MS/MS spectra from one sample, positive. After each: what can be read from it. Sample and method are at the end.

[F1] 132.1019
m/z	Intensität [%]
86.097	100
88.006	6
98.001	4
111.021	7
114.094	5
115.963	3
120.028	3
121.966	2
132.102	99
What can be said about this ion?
[M+H]+ of C6H13NO2; a weak lead is Leucine, CC(C)CC(N)C(=O)O or something close to it. Likely class: Carboxylic acids and derivatives. A better scan would help confirm this. Retention 10.3 min.
Annotated peaks: m/z 132.102 C6H14NO2+ (precursor) | m/z 86.097 C5H12N+ loss of CH2O2
Possible structures for C6H13NO2 [M+H]+ (probability): Leucine, CC(C)CC(N)C(=O)O (58%) | Isoleucine, CCC(C)C(N)C(=O)O (8%) | not listed (34%)

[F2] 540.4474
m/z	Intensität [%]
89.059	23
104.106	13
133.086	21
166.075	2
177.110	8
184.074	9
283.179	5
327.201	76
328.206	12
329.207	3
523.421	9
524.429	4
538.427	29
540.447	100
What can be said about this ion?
C28H62NO8+; most likely C28H58O8 as [M+NH4]+. No structure assigned. Likely class: Organooxygen compounds. Retention 10.3 min.
Annotated peaks: m/z 540.447 C28H62NO8+ (precursor) | m/z 523.421 C28H59O8+ loss of NH3 | m/z 327.201 C14H31O8+ | m/z 184.074 C9H12O4+•
Possible structures for C28H58O8 [M+NH4]+ (probability): CCCCCCCCCCCCCCOCCOCCOCCOCCOCCOCCOCCO (39%) | not listed (61%)

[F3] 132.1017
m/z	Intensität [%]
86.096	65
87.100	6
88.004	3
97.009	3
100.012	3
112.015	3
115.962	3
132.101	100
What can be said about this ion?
C6H14NO2+; most likely C6H13NO2 as [M+H]+. No structure assigned. Likely class: Carboxylic acids and derivatives. A better scan would help confirm this. Retention 10.3 min.
Annotated peaks: m/z 132.101 C6H14NO2+ (precursor) | m/z 86.096 C5H12N+ loss of CH2O2
Possible structures for C6H13NO2 [M+H]+ (probability): Leucine, CC(C)CC(N)C(=O)O (47%) | Isoleucine, CCC(C)C(N)C(=O)O (6%) | not listed (47%)

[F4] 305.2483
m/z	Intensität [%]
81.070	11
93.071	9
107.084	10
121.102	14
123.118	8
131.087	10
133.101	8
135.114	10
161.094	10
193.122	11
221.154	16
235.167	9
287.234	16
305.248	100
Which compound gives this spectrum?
Ion formula C20H33O2+; adduct and structure open. Retention 10.4 min.

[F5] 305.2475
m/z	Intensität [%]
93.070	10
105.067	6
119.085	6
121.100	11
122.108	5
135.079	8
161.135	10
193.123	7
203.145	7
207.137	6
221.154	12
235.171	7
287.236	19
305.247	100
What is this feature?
Ion formula C20H33O2+; adduct and structure open. Retention 10.4 min.

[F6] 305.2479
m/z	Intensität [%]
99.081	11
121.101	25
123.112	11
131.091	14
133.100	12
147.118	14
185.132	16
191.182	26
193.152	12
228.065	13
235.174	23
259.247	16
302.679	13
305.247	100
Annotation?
Ion formula C20H33O2+; adduct and structure open. Retention 10.4 min.

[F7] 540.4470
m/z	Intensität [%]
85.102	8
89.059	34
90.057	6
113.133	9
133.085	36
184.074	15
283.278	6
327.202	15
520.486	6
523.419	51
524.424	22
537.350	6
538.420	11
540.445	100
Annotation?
C28H62NO8+; most likely C28H58O8 as [M+NH4]+. No structure assigned. Likely class: Organooxygen compounds. Retention 10.5 min.
Annotated peaks: m/z 540.445 C28H62NO8+ (precursor) | m/z 523.419 C28H59O8+ loss of NH3 | m/z 327.202 C14H31O8+ | m/z 184.074 C9H12O4+• | m/z 113.133 C8H17+
Possible structures for C28H58O8 [M+NH4]+ (probability): CCCCCCCCCCCCCCOCCOCCOCCOCCOCCOCCOCCO (39%) | not listed (61%)

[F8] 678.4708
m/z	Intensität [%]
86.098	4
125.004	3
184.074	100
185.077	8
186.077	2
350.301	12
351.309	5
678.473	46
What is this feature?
C35H69NO9P+; most likely C35H68NO9P as [M+H]+. No structure assigned. Likely class: Glycerophospholipids. A better scan would help confirm this. Retention 10.6 min.
Annotated peaks: m/z 678.473 C35H69NO9P+ (precursor) | m/z 184.074 C5H15NO4P+

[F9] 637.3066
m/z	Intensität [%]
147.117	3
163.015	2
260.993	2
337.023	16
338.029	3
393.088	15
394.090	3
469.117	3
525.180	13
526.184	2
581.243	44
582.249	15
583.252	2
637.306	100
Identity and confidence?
Ion formula probably C33H51O8P2+. Retention 10.8 min.
Annotated peaks: m/z 637.306 C33H51O8P2+ (precursor) | m/z 581.243 C29H43O8P2+ loss of C4H8 | m/z 525.180 C25H35O8P2+ | m/z 469.117 C21H27O8P2+ | m/z 393.088 C15H23O8P2+ | m/z 337.023 C11H15O8P2+ | m/z 260.993 C5H11O8P2+ | m/z 147.117 C11H15+
Possible structures for C33H50O8P2 [M+H]+ (probability): CC(C)(C)c1ccc(OP2(=O)OCC3(CO2)COP(=O)(Oc2ccc(C(C)(C)C)cc2C(C)(C)C)OC3)c(C(C)(C)C)c1 (29%) | not listed (71%)

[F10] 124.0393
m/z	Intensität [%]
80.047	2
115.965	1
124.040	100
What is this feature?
Ion formula C6H6NO2+; adduct and structure open. A better scan would help confirm this. Retention 10.8 min.

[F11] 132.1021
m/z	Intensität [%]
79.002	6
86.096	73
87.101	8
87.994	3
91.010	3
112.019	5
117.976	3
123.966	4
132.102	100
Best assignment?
[M+H]+ of C6H13NO2; a weak lead is Leucine, CC(C)CC(N)C(=O)O or something close to it. Likely class: Carboxylic acids and derivatives. A better scan would help confirm this. Retention 10.9 min.
Annotated peaks: m/z 132.102 C6H14NO2+ (precursor) | m/z 86.096 C5H12N+ loss of CH2O2
Possible structures for C6H13NO2 [M+H]+ (probability): Leucine, CC(C)CC(N)C(=O)O (67%) | Isoleucine, CCC(C)C(N)C(=O)O (4%) | not listed (29%)

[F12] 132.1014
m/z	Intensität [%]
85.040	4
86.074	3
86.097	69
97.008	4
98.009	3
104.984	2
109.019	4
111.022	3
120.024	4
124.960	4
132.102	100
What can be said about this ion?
[M+H]+ of C6H13NO2; a weak lead is Leucine, CC(C)CC(N)C(=O)O or something close to it. Likely class: Carboxylic acids and derivatives. A better scan would help confirm this. Retention 10.9 min.
Annotated peaks: m/z 132.102 C6H14NO2+ (precursor) | m/z 86.097 C5H12N+ loss of CH2O2
Possible structures for C6H13NO2 [M+H]+ (probability): Leucine, CC(C)CC(N)C(=O)O (53%) | Isoleucine, CCC(C)C(N)C(=O)O (7%) | not listed (40%)

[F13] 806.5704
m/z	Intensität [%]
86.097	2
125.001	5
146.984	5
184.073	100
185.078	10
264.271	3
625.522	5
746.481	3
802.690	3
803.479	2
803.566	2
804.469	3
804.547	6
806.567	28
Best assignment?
C46H81NO8P+; most likely C46H80NO8P as [M+H]+. No structure assigned. Likely class: Glycerophospholipids. A better scan would help confirm this. Retention 10.9 min.
Annotated peaks: m/z 806.567 C46H81NO8P+ (precursor) | m/z 625.522 C41H69O4+ | m/z 184.073 C5H15NO4P+ | m/z 146.984 C4H4O4P+

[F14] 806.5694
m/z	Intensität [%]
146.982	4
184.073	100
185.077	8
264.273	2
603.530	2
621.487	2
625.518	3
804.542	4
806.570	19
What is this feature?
C46H81NO8P+; most likely C46H80NO8P as [M+H]+. No structure assigned. Likely class: Glycerophospholipids. A better scan would help confirm this. Retention 11.0 min.
Annotated peaks: m/z 806.570 C46H81NO8P+ (precursor) | m/z 184.073 C5H15NO4P+

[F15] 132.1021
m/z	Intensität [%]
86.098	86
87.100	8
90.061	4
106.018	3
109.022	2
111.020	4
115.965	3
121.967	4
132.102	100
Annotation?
Ion formula C6H14NO2+; adduct and structure open. A better scan would help confirm this. Retention 11.0 min.

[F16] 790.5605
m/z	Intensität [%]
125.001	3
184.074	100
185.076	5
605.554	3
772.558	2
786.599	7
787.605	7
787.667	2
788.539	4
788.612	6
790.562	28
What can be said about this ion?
Tentatively the lipid PC 34:2;O2 (C42H80NO10P, [M+H]+). A better scan would help confirm this. Retention 11.0 min.
Annotated peaks: m/z 790.562 C42H81NO10P+ (precursor) | m/z 184.074 C5H15NO4P+

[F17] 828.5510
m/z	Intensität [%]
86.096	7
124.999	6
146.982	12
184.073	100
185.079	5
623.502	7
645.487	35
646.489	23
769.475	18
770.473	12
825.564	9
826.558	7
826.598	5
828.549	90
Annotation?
Ion formula probably C46H80NNaO8P+. Likely class: Glycerophospholipids. Retention 11.1 min.
Annotated peaks: m/z 828.549 C46H80NNaO8P+ (precursor) | m/z 770.473 C42H70NNaO8P+ loss of C4H10 | m/z 146.982 C2H5NaO4P+ | m/z 86.096 C5H12N+

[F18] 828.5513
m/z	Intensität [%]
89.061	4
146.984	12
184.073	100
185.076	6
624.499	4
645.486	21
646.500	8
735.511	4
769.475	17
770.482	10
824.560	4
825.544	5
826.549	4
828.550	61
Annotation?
Ion formula probably C46H80NNaO8P+. Likely class: Glycerophospholipids. A better scan would help confirm this. Retention 11.2 min.
Annotated peaks: m/z 828.550 C46H80NNaO8P+ (precursor) | m/z 146.984 C4H4O4P+

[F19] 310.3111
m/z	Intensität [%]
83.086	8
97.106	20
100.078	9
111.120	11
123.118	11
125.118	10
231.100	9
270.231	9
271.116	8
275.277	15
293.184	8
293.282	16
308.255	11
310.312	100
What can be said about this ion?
Ion formula C20H40NO+; adduct and structure open. A better scan would help confirm this. Retention 11.2 min.

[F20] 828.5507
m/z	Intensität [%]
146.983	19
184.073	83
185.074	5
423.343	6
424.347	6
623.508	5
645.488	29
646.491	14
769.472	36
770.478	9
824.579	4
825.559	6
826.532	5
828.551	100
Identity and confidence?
Ion formula probably C46H80NNaO8P+. Likely class: Glycerophospholipids. Retention 11.2 min.
Annotated peaks: m/z 828.551 C46H80NNaO8P+ (precursor) | m/z 146.983 C2H5NaO4P+

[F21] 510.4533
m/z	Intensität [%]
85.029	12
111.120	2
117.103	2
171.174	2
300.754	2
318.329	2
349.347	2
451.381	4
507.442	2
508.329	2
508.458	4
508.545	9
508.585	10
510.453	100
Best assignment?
Ion formula probably C31H60NO4+. Retention 11.4 min.

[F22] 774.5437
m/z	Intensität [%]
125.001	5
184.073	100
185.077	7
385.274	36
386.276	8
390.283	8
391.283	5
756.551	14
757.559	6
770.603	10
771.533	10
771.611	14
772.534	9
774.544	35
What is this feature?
Ion formula probably C45H77NO7P+. Likely class: Glycerophospholipids. A better scan would help confirm this. Retention 11.4 min.
Annotated peaks: m/z 774.544 C45H77NO7P+ (precursor) | m/z 385.274 C25H37O3+ | m/z 184.073 C5H15NO4P+

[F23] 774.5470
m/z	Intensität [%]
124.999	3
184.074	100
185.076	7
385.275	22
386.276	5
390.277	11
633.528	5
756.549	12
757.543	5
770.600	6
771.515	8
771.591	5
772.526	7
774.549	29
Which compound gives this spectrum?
Ion formula probably C45H77NO7P+. Likely class: Glycerophospholipids. A better scan would help confirm this. Retention 11.5 min.
Annotated peaks: m/z 774.549 C45H77NO7P+ (precursor) | m/z 633.528 C43H69O3+ | m/z 390.277 C20H41NO4P+ | m/z 385.275 C25H37O3+ | m/z 184.074 C5H15NO4P+

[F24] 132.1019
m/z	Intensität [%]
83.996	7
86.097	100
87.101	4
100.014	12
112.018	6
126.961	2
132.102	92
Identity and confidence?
[M+H]+ of C6H13NO2; a weak lead is Leucine, CC(C)CC(N)C(=O)O or something close to it. Likely class: Carboxylic acids and derivatives. A better scan would help confirm this. Retention 11.6 min.
Annotated peaks: m/z 132.102 C6H14NO2+ (precursor) | m/z 86.097 C5H12N+ loss of CH2O2
Possible structures for C6H13NO2 [M+H]+ (probability): Leucine, CC(C)CC(N)C(=O)O (67%) | Isoleucine, CCC(C)C(N)C(=O)O (4%) | not listed (29%)

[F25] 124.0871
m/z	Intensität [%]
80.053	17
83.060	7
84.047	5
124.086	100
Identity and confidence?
Ion formula probably C6H10N3+. A better scan would help confirm this. Retention 11.7 min.

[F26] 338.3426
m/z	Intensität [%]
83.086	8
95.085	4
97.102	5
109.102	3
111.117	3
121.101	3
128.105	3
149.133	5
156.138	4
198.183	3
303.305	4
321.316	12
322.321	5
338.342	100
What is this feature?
Tentatively the lipid FA 22:1 amide (C22H43NO, [M+H]+). Retention 11.9 min.
Annotated peaks: m/z 338.342 C22H44NO+ (precursor) | m/z 321.316 C22H41O+ loss of NH3 | m/z 303.305 C22H39+ loss of H2O + NH3 | m/z 156.138 C9H18NO+ | m/z 149.133 C11H17+ | m/z 121.101 C9H13+ | m/z 111.117 C8H15+ | m/z 109.102 C8H13+ | m/z 97.102 C7H13+ | m/z 95.085 C7H11+ | m/z 83.086 C6H11+

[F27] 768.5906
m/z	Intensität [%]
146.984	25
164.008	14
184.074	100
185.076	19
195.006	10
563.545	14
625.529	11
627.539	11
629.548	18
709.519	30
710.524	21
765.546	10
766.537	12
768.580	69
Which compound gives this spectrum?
Likely the lipid PC O-36:4 (C44H82NO7P, [M+H]+). Retention 12.2 min.
Annotated peaks: m/z 710.524 C41H75O7P+• | m/z 709.519 C41H74O7P+ loss of C3H9N | m/z 629.548 C41H73O4+ | m/z 563.545 C40H69N+• | m/z 195.006 C5H8O6P+ | m/z 184.074 C5H15NO4P+ | m/z 146.984 C4H4O4P+

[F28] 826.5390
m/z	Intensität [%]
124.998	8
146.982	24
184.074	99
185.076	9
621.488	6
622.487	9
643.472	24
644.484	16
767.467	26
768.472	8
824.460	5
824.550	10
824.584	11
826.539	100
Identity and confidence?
Ion formula probably C46H78NNaO8P+. Another ion of the same compound would help confirm this. Retention 12.4 min.
Annotated peaks: m/z 826.539 C46H78NNaO8P+ (precursor) | m/z 146.982 C2H5NaO4P+

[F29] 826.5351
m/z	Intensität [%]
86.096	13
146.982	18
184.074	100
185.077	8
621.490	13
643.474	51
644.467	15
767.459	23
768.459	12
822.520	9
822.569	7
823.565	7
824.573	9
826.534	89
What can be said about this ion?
Ion formula probably C46H78NNaO8P+. Another ion of the same compound would help confirm this. Retention 12.4 min.
Annotated peaks: m/z 826.534 C46H78NNaO8P+ (precursor) | m/z 768.459 C42H68NNaO8P+ loss of C4H10 | m/z 621.490 C41H65O4+ | m/z 146.982 C2H5NaO4P+ | m/z 86.096 C5H12N+

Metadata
Acquired on: maXis
Run type: pooled QC
Dataset: CalTech murine model autism study
